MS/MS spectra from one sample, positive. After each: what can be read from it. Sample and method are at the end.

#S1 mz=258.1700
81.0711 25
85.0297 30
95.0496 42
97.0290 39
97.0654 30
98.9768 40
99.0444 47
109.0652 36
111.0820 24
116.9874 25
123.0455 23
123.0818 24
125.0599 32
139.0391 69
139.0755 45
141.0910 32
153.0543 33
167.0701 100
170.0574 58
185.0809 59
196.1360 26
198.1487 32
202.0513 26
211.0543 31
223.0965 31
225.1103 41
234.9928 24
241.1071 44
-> The ion is C13H24NO4+. A better scan would help confirm this. RT 1.7 min.

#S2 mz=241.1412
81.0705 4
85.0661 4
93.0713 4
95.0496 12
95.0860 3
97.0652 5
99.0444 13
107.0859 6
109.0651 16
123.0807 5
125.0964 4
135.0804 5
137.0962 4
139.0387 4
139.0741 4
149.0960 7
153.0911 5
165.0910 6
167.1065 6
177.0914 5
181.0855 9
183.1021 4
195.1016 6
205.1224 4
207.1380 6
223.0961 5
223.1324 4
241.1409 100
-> Tentative composition C11H22NaO4+. A better scan would help confirm this. (p = 0.80). RT 1.7 min.
Annotated peaks: m/z 81.0705 C6H9+; m/z 95.0496 C6H7O+; m/z 95.0860 C7H11+; m/z 97.0652 C6H9O+; m/z 99.0444 C5H7O2+; m/z 107.0859 C8H11+; m/z 109.0651 C7H9O+; m/z 137.0962 C9H13O+; m/z 139.0741 C6H12NaO2+; m/z 149.0960 C10H13O+; m/z 153.0911 C9H13O2+; m/z 167.1065 C10H15O2+; m/z 241.1409 C11H22NaO4+ (precursor)

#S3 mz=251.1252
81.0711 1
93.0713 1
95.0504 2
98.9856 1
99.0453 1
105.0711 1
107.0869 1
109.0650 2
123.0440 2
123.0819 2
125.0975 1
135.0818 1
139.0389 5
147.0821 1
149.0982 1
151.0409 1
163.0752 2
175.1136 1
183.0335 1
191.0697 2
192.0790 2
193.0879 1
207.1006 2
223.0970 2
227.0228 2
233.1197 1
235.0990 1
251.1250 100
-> Tentative composition C12H20NaO4+. A better scan would help confirm this. RT 1.7 min.

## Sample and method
Listed for the study as a whole: Homo sapiens, environmental samples
Acquired on: Orbitrap (Q-Exactive)
Preparation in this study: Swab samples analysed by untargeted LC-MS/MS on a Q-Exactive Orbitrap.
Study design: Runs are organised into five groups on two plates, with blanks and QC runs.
Material: swab
